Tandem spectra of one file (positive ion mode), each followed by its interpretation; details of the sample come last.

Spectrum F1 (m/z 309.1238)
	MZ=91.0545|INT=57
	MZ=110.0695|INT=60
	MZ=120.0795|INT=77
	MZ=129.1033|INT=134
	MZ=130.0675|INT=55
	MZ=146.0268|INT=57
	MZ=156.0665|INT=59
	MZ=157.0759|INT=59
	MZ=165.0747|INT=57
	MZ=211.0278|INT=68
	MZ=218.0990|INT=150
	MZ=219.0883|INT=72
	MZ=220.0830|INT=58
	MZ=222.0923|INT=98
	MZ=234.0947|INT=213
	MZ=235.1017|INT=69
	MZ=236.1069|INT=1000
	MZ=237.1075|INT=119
Small ions: 157.0759 C10H9N2+, 91.0545 C7H7+. Formula candidates: C18H17N2O3+ (31% of fragment height). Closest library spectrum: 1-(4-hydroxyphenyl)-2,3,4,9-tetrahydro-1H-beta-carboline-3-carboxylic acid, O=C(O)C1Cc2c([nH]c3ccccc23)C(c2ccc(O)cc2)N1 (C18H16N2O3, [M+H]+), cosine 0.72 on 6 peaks; too weak to name it. tR 3.1 min.

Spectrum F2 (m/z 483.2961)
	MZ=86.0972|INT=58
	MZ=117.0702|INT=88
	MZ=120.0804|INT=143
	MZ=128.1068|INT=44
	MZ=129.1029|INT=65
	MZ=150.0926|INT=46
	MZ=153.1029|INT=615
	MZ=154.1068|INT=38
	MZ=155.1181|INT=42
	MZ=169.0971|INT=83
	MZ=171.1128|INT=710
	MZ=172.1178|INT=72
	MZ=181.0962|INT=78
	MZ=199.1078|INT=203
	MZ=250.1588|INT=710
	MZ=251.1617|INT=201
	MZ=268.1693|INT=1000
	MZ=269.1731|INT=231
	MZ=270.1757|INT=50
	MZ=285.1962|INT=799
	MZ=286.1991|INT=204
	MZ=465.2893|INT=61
Small ions: 171.1128 C8H15N2O2+, 169.0971 C8H13N2O2+, 153.1029 C8H13N2O+, 129.1029 C6H13N2O+, 117.0702 C9H9+. No formula scored well. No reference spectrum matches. tR 3.6 min.

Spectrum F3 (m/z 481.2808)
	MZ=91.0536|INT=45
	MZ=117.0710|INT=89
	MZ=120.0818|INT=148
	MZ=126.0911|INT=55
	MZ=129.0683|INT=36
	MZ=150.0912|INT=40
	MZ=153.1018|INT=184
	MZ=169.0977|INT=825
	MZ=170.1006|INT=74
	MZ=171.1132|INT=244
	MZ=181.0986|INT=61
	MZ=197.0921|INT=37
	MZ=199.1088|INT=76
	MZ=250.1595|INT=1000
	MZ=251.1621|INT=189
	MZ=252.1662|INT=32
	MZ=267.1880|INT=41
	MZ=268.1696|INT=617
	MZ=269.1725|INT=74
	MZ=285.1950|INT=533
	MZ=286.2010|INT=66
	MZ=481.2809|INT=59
Small ions: 171.1132 C8H15N2O2+, 169.0977 C8H13N2O2+, 126.0911 C7H12NO+. No formula scored well. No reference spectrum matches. tR 3.7 min.

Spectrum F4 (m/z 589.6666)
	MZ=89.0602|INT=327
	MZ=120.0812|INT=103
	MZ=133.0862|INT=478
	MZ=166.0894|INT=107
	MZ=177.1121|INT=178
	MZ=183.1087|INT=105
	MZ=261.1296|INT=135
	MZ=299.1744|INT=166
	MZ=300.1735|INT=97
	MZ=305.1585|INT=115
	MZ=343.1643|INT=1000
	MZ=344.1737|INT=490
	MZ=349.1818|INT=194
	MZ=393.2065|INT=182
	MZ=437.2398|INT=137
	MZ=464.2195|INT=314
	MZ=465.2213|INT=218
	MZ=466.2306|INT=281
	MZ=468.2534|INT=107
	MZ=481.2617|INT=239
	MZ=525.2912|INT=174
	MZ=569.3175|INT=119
Small ions: 133.0862 C6H13O3+, 120.0812 C8H10N+, 89.0602 C4H9O2+. No formula scored well. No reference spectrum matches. tR 4.3 min.

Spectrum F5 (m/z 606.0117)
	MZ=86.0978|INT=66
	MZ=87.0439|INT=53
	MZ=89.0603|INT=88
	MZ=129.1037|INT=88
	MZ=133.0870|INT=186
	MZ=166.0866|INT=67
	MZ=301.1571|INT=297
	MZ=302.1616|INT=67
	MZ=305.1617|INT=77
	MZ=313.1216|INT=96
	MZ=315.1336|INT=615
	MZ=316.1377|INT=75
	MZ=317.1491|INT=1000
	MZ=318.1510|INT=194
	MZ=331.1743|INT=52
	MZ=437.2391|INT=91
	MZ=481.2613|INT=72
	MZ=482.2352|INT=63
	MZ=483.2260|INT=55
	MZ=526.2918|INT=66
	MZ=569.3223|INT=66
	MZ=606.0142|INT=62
Small ions: 89.0603 C4H9O2+, 87.0439 C4H7O2+. No formula scored well. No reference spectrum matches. tR 4.3 min.

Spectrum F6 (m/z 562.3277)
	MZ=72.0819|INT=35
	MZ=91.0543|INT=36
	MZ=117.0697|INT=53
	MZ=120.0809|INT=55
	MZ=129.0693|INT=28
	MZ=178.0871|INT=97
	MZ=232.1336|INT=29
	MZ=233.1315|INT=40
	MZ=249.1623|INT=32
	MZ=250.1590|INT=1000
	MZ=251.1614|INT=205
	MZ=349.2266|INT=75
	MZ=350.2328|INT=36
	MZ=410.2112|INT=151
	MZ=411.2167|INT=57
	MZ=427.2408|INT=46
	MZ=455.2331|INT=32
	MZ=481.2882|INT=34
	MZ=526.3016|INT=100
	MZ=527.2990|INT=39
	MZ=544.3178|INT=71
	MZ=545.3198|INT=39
Small ions: 120.0809 C8H10N+, 117.0697 C9H9+. No formula scored well. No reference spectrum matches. tR 4.5 min.

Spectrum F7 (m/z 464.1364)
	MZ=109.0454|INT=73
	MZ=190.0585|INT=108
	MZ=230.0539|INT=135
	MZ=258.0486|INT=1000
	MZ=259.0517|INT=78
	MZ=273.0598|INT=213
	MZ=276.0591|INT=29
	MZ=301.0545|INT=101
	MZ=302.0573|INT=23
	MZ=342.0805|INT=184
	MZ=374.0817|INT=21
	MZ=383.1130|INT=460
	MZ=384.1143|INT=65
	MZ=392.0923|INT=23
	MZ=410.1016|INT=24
No formula scored well. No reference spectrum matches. tR 4.7 min.

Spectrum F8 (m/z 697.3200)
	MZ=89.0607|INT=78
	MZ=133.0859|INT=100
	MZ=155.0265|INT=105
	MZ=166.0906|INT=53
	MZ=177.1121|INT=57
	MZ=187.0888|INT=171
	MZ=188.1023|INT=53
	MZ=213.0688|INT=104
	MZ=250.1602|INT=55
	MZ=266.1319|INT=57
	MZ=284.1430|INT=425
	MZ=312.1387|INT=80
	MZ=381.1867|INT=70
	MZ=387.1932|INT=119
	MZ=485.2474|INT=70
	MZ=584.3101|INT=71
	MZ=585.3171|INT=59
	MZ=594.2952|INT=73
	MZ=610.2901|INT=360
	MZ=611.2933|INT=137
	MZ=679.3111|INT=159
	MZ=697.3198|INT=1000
Neutral losses: H2O to 679.3111. Small ions: 133.0859 C6H13O3+. No formula scored well. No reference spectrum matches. tR 5.0 min.

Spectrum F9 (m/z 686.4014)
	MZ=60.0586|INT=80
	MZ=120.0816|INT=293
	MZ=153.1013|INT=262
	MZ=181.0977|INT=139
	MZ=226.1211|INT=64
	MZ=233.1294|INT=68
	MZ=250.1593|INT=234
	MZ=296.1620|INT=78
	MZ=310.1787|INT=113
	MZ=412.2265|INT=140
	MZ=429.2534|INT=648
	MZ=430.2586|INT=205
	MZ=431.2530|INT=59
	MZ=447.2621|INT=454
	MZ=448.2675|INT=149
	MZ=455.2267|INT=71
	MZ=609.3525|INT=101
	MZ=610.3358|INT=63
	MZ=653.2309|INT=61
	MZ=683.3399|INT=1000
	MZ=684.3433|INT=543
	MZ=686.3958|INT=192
Small ions: 120.0816 C8H10N+. No formula scored well. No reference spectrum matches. tR 5.1 min.

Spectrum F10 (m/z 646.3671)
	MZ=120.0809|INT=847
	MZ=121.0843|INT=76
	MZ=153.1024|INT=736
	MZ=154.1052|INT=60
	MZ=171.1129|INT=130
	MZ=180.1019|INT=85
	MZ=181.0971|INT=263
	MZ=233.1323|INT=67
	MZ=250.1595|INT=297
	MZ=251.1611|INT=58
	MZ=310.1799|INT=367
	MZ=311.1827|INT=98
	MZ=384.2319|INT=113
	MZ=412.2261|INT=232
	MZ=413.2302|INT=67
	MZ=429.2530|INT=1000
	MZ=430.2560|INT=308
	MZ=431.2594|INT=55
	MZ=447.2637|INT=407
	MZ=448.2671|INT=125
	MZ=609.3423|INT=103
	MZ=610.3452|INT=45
Small ions: 171.1129 C8H15N2O2+, 153.1024 C8H13N2O+, 120.0809 C8H10N+. No formula scored well. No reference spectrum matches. tR 5.7 min.

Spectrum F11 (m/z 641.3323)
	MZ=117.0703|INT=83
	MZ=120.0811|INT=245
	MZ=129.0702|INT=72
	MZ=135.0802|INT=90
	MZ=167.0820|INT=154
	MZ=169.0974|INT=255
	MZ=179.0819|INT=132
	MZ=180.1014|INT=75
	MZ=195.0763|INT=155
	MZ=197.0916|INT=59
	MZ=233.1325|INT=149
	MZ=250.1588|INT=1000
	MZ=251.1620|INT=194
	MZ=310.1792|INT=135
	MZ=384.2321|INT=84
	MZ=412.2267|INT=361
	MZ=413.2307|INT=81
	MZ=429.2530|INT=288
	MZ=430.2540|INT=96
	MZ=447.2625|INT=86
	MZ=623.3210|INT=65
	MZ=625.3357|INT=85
[M+H]+ of C37H44N4O6; a weak lead is Cc1cccc(C)c1OCC(=O)NC(Cc1ccccc1)C(O)CC(Cc1ccccc1)NC(=O)C(C(C)C)n1ccc(=O)[nH]c1=O or something close to it. Estimated probability 0.51. tR 5.9 min.
Structure candidates for C37H44N4O6 [M+H]+, most likely first: Cc1cccc(C)c1OCC(=O)NC(Cc1ccccc1)C(O)CC(Cc1ccccc1)NC(=O)C(C(C)C)n1ccc(=O)[nH]c1=O, p=0.40; other, p=0.60
Fragment ions: 117.0703: C9H9+; 120.0811: C8H10N+; 129.0702: C10H9+; 135.0802: C9H11O+; 167.0820: C8H11N2O2+; 169.0974: C8H13N2O2+; 179.0819: C9H11N2O2+; 180.1014: C10H14NO2+; 195.0763: C9H11N2O3+; 197.0916: C9H13N2O3+; 233.1325: C18H17+; 250.1588: C18H20N+; 310.1792: C18H22N4O+•; 384.2321: C27H30NO+; 429.2530: C25H35NO5+•

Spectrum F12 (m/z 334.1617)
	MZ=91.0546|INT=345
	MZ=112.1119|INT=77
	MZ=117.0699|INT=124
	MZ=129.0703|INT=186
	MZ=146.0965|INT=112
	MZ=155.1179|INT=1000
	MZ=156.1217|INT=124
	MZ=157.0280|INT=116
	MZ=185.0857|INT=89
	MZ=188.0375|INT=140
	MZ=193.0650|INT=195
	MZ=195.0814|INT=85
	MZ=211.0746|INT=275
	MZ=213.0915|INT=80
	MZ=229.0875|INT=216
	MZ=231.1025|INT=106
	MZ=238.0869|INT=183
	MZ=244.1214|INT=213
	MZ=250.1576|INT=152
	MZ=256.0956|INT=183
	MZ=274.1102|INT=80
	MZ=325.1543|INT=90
Small ions: 155.1179 C8H15N2O+, 146.0965 C10H12N+, 129.0703 C10H9+, 117.0699 C9H9+, 112.1119 C7H14N+, 91.0546 C7H7+. No formula scored well. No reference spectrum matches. tR 6.2 min.

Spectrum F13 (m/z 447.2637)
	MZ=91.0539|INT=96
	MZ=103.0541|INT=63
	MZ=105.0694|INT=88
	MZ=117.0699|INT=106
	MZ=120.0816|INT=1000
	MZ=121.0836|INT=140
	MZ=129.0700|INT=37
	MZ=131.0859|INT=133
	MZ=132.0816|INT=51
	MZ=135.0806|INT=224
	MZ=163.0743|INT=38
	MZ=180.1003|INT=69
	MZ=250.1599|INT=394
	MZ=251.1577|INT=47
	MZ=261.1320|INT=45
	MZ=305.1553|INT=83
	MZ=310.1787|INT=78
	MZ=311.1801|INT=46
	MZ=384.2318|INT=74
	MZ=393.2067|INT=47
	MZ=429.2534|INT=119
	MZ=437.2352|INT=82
Tentatively Cc1cccc(C)c1OCC(=O)NC(Cc1ccccc1)C(O)CC(N)Cc1ccccc1 (C28H34N2O3, [M+H]+). Class: Benzene and substituted derivatives. Estimated probability 0.65. tR 6.2 min.
Structure candidates for C28H34N2O3 [M+H]+, most likely first: Cc1cccc(C)c1OCC(=O)NC(Cc1ccccc1)C(O)CC(N)Cc1ccccc1, p=0.65; Cc1cccc(C)c1OCC(=O)NC(Cc1ccccc1)CC(O)C(N)Cc1ccccc1, p=0.08; other, p=0.27
Fragment ions: 91.0539: C7H7+; 103.0541: C8H7+; 105.0694: C8H9+; 117.0699: C9H9+; 120.0816: C8H10N+; 131.0859: C10H11+; 132.0816: C9H10N+; 135.0806: C9H11O+; 250.1599: C18H20N+; 311.1801: C24H23+; 384.2318: C27H30NO+ loss of CH5NO2; 429.2534: C28H33N2O2+ loss of H2O

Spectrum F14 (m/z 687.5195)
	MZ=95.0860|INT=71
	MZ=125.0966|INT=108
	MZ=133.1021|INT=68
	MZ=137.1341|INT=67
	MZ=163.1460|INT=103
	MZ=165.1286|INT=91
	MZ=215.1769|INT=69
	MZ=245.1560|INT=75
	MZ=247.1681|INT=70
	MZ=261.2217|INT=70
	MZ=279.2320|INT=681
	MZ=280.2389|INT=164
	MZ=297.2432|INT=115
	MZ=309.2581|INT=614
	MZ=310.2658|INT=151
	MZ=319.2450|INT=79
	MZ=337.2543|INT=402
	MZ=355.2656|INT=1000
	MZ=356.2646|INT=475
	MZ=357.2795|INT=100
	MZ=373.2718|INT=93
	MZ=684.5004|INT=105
Small ions: 125.0966 C8H13O+, 95.0860 C7H11+. No formula scored well. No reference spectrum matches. tR 8.4 min.

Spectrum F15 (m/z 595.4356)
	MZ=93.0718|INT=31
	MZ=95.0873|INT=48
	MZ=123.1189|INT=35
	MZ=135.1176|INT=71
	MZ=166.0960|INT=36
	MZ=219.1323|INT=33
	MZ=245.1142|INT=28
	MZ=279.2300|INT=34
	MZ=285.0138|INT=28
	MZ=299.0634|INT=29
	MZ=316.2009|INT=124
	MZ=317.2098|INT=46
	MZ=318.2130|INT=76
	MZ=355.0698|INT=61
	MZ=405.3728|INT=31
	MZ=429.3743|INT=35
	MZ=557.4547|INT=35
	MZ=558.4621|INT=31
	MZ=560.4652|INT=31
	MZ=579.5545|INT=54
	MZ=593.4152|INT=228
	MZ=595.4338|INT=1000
Small ions: 135.1176 C10H15+. No formula scored well. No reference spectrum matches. tR 8.8 min.

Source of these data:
Source: Homo sapiens
Acquired on: maXis
Preparation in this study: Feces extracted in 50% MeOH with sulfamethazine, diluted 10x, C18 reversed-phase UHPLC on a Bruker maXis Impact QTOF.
Treatment: with buffer
Material: feces
Method: C18 RP-UHPLC, Bruker maXis Impact
Extract: 50% methanol
Clinical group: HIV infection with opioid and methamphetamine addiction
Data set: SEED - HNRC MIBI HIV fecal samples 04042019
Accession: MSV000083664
